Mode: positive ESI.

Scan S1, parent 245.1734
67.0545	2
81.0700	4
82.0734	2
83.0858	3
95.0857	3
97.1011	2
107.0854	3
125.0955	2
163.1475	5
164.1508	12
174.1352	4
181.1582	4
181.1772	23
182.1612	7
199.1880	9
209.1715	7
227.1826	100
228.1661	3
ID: Tentative composition C13H25O4+. Much of the strong signal is not assigned to this ion. RT 857 s.

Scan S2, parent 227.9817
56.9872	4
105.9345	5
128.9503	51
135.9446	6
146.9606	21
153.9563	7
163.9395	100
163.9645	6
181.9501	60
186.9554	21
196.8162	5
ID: Reads as inorganic or metal-containing ion. RT 875 s.

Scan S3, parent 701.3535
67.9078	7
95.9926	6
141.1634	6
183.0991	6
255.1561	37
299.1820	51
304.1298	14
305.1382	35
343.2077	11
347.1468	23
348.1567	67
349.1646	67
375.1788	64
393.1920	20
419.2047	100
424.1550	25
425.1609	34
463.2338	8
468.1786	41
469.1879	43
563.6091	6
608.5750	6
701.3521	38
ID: Ranked ion formulas (unconfirmed): C42H48F3N2O4+ (91% of fragment height). The first would be C42H47F3N2O4 as [M+H]+. Under C42H48F3N2O4+: fragments: 469.1879 C30H24F3N2+, 468.1786 C27H25F3NO3+, 463.2338 C29H30F3N2+, 424.1550 C27H22NO4+, 347.1468 C17H22F3O4+, 304.1298 C18H17F3N+. RT 888 s.

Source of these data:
Species: Lentibacter algarum
Mass spectrometer: Q Exactive Plus
Study design: Metabolite extracts of marine bacterial isolates from the Wadden Sea were submitted as reference data for microbeMASST. Each run is a different bacterial isolate, with no treatment comparison.
Preparation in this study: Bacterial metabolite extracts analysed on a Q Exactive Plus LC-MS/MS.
This injection: material: bacterial metabolite extract; setting: Wadden Sea isolate
Dataset: microbeMASST submission MPI Bremen
Keywords: Bacteria, Metabolite extract
